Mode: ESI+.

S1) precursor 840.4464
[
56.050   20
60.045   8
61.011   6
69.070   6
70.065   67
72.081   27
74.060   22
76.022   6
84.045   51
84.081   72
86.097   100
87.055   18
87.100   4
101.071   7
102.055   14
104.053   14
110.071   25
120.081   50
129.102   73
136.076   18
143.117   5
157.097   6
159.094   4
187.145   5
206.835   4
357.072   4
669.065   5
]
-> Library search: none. No confident formula. By mass alone: 136.076 C8H10NO+, 129.102 C6H13N2O+, 120.081 C8H10N+, 110.071 C5H8N3+, 102.055 C4H8NO2+, 101.071 C4H9N2O+, 87.055 C3H7N2O+, 86.097 C5H12N+, 84.081 C5H10N+, 84.045 C4H6NO+, 74.060 C3H8NO+, 72.081 C4H10N+, 70.065 C4H8N+, 69.070 C5H9+, 60.045 C2H6NO+, 56.050 C3H6N+. Commonly read as 136.076 (tyrosine immonium), 120.081 (phenylalanine immonium), 110.071 (histidine immonium), though other structures fit. RT = 5.6 min

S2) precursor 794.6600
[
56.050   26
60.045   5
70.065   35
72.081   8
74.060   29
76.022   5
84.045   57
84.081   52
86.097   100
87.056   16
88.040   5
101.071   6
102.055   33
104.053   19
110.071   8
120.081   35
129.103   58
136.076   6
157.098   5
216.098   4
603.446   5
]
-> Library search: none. No confident formula. By mass alone: 157.098 C7H13N2O2+, 136.076 C8H10NO+, 129.103 C6H13N2O+, 120.081 C8H10N+, 110.071 C5H8N3+, 102.055 C4H8NO2+, 101.071 C4H9N2O+, 88.040 C3H6NO2+, 87.056 C3H7N2O+, 86.097 C5H12N+, 84.081 C5H10N+, 84.045 C4H6NO+, 74.060 C3H8NO+, 72.081 C4H10N+, 70.065 C4H8N+, 60.045 C2H6NO+, 56.050 C3H6N+. Commonly read as 120.081 (phenylalanine immonium), 86.097 (leucine or isoleucine immonium), 84.081 (lysine or pipecolate immonium), though other structures fit. RT = 12.0 min

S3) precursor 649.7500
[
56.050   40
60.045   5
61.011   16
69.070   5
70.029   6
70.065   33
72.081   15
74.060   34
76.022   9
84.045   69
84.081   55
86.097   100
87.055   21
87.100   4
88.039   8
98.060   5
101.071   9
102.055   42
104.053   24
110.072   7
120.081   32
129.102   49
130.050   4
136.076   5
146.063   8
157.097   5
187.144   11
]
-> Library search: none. No confident formula. By mass alone: 157.097 C7H13N2O2+, 136.076 C8H10NO+, 129.102 C6H13N2O+, 120.081 C8H10N+, 110.072 C5H8N3+, 102.055 C4H8NO2+, 101.071 C4H9N2O+, 88.039 C3H6NO2+, 87.055 C3H7N2O+, 86.097 C5H12N+, 84.081 C5H10N+, 84.045 C4H6NO+, 74.060 C3H8NO+, 72.081 C4H10N+, 70.065 C4H8N+, 70.029 C3H4NO+, 56.050 C3H6N+. Commonly read as 120.081 (phenylalanine immonium), 86.097 (leucine or isoleucine immonium), 84.081 (lysine or pipecolate immonium), though other structures fit. RT = 4.0 min

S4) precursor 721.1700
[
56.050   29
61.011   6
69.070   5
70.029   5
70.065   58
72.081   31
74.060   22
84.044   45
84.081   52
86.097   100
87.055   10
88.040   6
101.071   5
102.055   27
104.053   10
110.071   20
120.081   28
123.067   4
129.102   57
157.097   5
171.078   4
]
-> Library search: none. No confident formula. By mass alone: 157.097 C7H13N2O2+, 129.102 C6H13N2O+, 120.081 C8H10N+, 110.071 C5H8N3+, 102.055 C4H8NO2+, 101.071 C4H9N2O+, 88.040 C3H6NO2+, 87.055 C3H7N2O+, 86.097 C5H12N+, 84.081 C5H10N+, 84.044 C4H6NO+, 74.060 C3H8NO+, 72.081 C4H10N+, 70.065 C4H8N+, 69.070 C5H9+, 56.050 C3H6N+. Commonly read as 120.081 (phenylalanine immonium), 110.071 (histidine immonium), 86.097 (leucine or isoleucine immonium), though other structures fit. RT = 4.3 min

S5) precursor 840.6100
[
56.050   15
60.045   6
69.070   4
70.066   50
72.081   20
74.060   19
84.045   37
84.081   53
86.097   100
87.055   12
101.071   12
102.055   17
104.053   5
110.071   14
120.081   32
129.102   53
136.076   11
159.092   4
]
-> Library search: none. No confident formula. By mass alone: 136.076 C8H10NO+, 129.102 C6H13N2O+, 120.081 C8H10N+, 110.071 C5H8N3+, 102.055 C4H8NO2+, 101.071 C4H9N2O+, 87.055 C3H7N2O+, 86.097 C5H12N+, 84.081 C5H10N+, 84.045 C4H6NO+, 74.060 C3H8NO+, 72.081 C4H10N+, 70.066 C4H8N+, 60.045 C2H6NO+, 56.050 C3H6N+. Commonly read as 120.081 (phenylalanine immonium), 86.097 (leucine or isoleucine immonium), 84.081 (lysine or pipecolate immonium), though other structures fit. RT = 5.6 min

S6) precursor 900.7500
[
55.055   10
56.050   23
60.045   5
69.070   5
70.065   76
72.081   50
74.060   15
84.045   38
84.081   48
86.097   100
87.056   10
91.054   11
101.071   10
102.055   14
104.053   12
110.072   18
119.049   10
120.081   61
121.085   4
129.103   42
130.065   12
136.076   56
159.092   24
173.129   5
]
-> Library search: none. No confident formula. By mass alone: 159.092 C10H11N2+, 136.076 C8H10NO+, 130.065 C9H8N+, 129.103 C6H13N2O+, 120.081 C8H10N+, 110.072 C5H8N3+, 102.055 C4H8NO2+, 101.071 C4H9N2O+, 91.054 C7H7+, 87.056 C3H7N2O+, 86.097 C5H12N+, 84.081 C5H10N+, 84.045 C4H6NO+, 74.060 C3H8NO+, 72.081 C4H10N+, 70.065 C4H8N+, 56.050 C3H6N+, 55.055 C4H7+. Commonly read as 159.092 (tryptophan immonium), 136.076 (tyrosine immonium), 120.081 (phenylalanine immonium), though other structures fit. RT = 4.9 min

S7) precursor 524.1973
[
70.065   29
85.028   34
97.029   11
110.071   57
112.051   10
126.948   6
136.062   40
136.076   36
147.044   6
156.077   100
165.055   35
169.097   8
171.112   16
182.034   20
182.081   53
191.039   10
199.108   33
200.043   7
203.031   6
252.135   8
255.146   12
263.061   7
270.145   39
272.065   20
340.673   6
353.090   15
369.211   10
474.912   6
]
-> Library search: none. No confident formula. By mass alone: 156.077 C6H10N3O2+, 136.076 C8H10NO+, 136.062 C5H6N5+, 112.051 C4H6N3O+, 110.071 C5H8N3+, 97.029 C5H5O2+, 85.028 C4H5O2+, 70.065 C4H8N+. Commonly read as 136.076 (tyrosine immonium), 136.062 (protonated adenine), 110.071 (histidine immonium), though other structures fit. RT = 0.4 min

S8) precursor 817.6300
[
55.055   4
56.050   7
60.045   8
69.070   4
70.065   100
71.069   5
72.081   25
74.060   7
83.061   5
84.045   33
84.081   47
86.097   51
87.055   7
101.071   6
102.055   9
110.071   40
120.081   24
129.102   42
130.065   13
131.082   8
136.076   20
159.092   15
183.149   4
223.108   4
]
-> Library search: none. No confident formula. By mass alone: 159.092 C10H11N2+, 136.076 C8H10NO+, 131.082 C5H11N2O2+, 130.065 C9H8N+, 129.102 C6H13N2O+, 120.081 C8H10N+, 110.071 C5H8N3+, 102.055 C4H8NO2+, 101.071 C4H9N2O+, 87.055 C3H7N2O+, 86.097 C5H12N+, 84.081 C5H10N+, 84.045 C4H6NO+, 74.060 C3H8NO+, 72.081 C4H10N+, 70.065 C4H8N+, 60.045 C2H6NO+, 56.050 C3H6N+. Commonly read as 136.076 (tyrosine immonium), 120.081 (phenylalanine immonium), 110.071 (histidine immonium), though other structures fit. RT = 4.5 min

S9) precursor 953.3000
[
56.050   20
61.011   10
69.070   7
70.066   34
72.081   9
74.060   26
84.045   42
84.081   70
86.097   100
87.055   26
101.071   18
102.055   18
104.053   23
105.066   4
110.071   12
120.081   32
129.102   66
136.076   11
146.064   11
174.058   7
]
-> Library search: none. No confident formula. By mass alone: 136.076 C8H10NO+, 129.102 C6H13N2O+, 120.081 C8H10N+, 110.071 C5H8N3+, 102.055 C4H8NO2+, 101.071 C4H9N2O+, 87.055 C3H7N2O+, 86.097 C5H12N+, 84.081 C5H10N+, 84.045 C4H6NO+, 74.060 C3H8NO+, 72.081 C4H10N+, 70.066 C4H8N+, 69.070 C5H9+, 56.050 C3H6N+. Commonly read as 120.081 (phenylalanine immonium), 86.097 (leucine or isoleucine immonium), 84.081 (lysine or pipecolate immonium), though other structures fit. RT = 12.0 min

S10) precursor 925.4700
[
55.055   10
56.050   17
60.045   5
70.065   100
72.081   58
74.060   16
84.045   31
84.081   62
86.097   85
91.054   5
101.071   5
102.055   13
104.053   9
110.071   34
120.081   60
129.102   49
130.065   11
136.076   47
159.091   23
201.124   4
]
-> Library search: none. No confident formula. By mass alone: 159.091 C10H11N2+, 136.076 C8H10NO+, 130.065 C9H8N+, 129.102 C6H13N2O+, 120.081 C8H10N+, 110.071 C5H8N3+, 102.055 C4H8NO2+, 91.054 C7H7+, 86.097 C5H12N+, 84.081 C5H10N+, 84.045 C4H6NO+, 74.060 C3H8NO+, 72.081 C4H10N+, 70.065 C4H8N+, 60.045 C2H6NO+, 56.050 C3H6N+, 55.055 C4H7+. Commonly read as 159.091 (tryptophan immonium), 136.076 (tyrosine immonium), 120.081 (phenylalanine immonium), though other structures fit. RT = 4.9 min

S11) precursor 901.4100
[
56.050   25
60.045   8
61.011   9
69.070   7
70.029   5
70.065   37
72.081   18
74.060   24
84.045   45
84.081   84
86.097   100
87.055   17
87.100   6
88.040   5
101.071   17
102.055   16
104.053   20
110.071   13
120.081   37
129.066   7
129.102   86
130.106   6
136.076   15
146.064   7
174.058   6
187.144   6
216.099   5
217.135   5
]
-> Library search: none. No confident formula. By mass alone: 136.076 C8H10NO+, 129.102 C6H13N2O+, 129.066 C5H9N2O2+, 120.081 C8H10N+, 110.071 C5H8N3+, 102.055 C4H8NO2+, 101.071 C4H9N2O+, 87.055 C3H7N2O+, 86.097 C5H12N+, 84.081 C5H10N+, 84.045 C4H6NO+, 74.060 C3H8NO+, 72.081 C4H10N+, 70.065 C4H8N+, 70.029 C3H4NO+, 69.070 C5H9+, 60.045 C2H6NO+, 56.050 C3H6N+. Commonly read as 120.081 (phenylalanine immonium), 86.097 (leucine or isoleucine immonium), 84.081 (lysine or pipecolate immonium), though other structures fit. RT = 4.1 min

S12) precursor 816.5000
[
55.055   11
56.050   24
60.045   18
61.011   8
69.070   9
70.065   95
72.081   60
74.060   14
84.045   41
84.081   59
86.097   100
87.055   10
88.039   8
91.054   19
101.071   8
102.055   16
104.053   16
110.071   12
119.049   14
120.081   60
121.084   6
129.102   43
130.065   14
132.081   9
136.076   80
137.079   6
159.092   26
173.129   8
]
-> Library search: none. No confident formula. By mass alone: 173.129 C8H17N2O2+, 159.092 C10H11N2+, 136.076 C8H10NO+, 132.081 C9H10N+, 130.065 C9H8N+, 129.102 C6H13N2O+, 120.081 C8H10N+, 110.071 C5H8N3+, 102.055 C4H8NO2+, 101.071 C4H9N2O+, 91.054 C7H7+, 88.039 C3H6NO2+, 87.055 C3H7N2O+, 86.097 C5H12N+, 84.081 C5H10N+, 84.045 C4H6NO+, 74.060 C3H8NO+, 72.081 C4H10N+, 70.065 C4H8N+, 69.070 C5H9+, 60.045 C2H6NO+, 56.050 C3H6N+, 55.055 C4H7+. Commonly read as 159.092 (tryptophan immonium), 136.076 (tyrosine immonium), 120.081 (phenylalanine immonium), though other structures fit. RT = 4.7 min

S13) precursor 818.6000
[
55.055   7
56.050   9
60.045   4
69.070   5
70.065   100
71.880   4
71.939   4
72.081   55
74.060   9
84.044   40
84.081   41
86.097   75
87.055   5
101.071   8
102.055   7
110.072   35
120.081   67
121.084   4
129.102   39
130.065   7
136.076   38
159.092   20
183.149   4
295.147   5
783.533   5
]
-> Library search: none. No confident formula. By mass alone: 159.092 C10H11N2+, 136.076 C8H10NO+, 130.065 C9H8N+, 129.102 C6H13N2O+, 120.081 C8H10N+, 110.072 C5H8N3+, 102.055 C4H8NO2+, 101.071 C4H9N2O+, 86.097 C5H12N+, 84.081 C5H10N+, 84.044 C4H6NO+, 74.060 C3H8NO+, 72.081 C4H10N+, 70.065 C4H8N+, 56.050 C3H6N+, 55.055 C4H7+. Commonly read as 159.092 (tryptophan immonium), 136.076 (tyrosine immonium), 120.081 (phenylalanine immonium), though other structures fit. RT = 5.2 min

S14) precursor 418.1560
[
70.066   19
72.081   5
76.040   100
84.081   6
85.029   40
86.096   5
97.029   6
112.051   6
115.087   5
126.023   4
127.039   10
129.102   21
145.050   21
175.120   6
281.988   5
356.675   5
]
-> Best ion formula, uncertain: C14H28NO13+. Estimated probability 0.51. RT = 0.3 min.
Fragment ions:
85.029 = C4H5O2+
97.029 = C5H5O2+
127.039 = C6H7O3+
145.050 = C6H9O4+

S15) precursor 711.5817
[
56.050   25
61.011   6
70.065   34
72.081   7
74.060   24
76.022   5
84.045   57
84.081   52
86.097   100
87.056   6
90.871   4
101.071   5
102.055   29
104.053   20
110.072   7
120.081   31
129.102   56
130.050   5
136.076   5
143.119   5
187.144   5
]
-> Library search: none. No confident formula. By mass alone: 136.076 C8H10NO+, 129.102 C6H13N2O+, 120.081 C8H10N+, 110.072 C5H8N3+, 102.055 C4H8NO2+, 101.071 C4H9N2O+, 87.056 C3H7N2O+, 86.097 C5H12N+, 84.081 C5H10N+, 84.045 C4H6NO+, 74.060 C3H8NO+, 72.081 C4H10N+, 70.065 C4H8N+, 56.050 C3H6N+. Commonly read as 120.081 (phenylalanine immonium), 86.097 (leucine or isoleucine immonium), 84.081 (lysine or pipecolate immonium), though other structures fit. RT = 4.0 min

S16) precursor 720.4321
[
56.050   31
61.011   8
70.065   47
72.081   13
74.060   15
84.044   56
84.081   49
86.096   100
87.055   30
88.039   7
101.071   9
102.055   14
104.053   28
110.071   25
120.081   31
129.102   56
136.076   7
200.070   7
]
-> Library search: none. No confident formula. By mass alone: 136.076 C8H10NO+, 120.081 C8H10N+, 110.071 C5H8N3+, 102.055 C4H8NO2+, 101.071 C4H9N2O+, 88.039 C3H6NO2+, 87.055 C3H7N2O+, 86.096 C5H12N+, 84.081 C5H10N+, 84.044 C4H6NO+, 74.060 C3H8NO+, 72.081 C4H10N+, 70.065 C4H8N+, 56.050 C3H6N+. Commonly read as 120.081 (phenylalanine immonium), 110.071 (histidine immonium), 86.096 (leucine or isoleucine immonium), though other structures fit. RT = 4.3 min

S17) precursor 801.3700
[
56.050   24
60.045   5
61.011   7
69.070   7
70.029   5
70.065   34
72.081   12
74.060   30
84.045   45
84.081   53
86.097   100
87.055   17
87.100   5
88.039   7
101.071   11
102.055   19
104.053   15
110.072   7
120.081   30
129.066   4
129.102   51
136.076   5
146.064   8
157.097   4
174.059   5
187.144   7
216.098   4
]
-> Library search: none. No confident formula. By mass alone: 136.076 C8H10NO+, 129.102 C6H13N2O+, 120.081 C8H10N+, 110.072 C5H8N3+, 102.055 C4H8NO2+, 101.071 C4H9N2O+, 88.039 C3H6NO2+, 87.055 C3H7N2O+, 86.097 C5H12N+, 84.081 C5H10N+, 84.045 C4H6NO+, 74.060 C3H8NO+, 72.081 C4H10N+, 70.065 C4H8N+, 69.070 C5H9+, 60.045 C2H6NO+, 56.050 C3H6N+. Commonly read as 120.081 (phenylalanine immonium), 86.097 (leucine or isoleucine immonium), 84.081 (lysine or pipecolate immonium), though other structures fit. RT = 4.1 min

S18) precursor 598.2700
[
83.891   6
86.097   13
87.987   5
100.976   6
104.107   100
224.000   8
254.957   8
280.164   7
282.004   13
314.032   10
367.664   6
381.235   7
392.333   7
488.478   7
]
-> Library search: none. No confident formula. By mass alone: 104.107 C5H14NO+, 86.097 C5H12N+. Commonly read as 104.107 (choline), though other structures fit. RT = 6.3 min

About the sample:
Species: Mus musculus
Mass spectrometer: Q Exactive
Preparation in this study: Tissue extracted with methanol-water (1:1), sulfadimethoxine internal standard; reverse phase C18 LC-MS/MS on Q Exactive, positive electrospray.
Sample: extract: methanol-water (1:1); method: reverse phase C18, positive ESI, Q Exactive; material: pancreas
Study: ABX 3D Mouse Plates 1-16
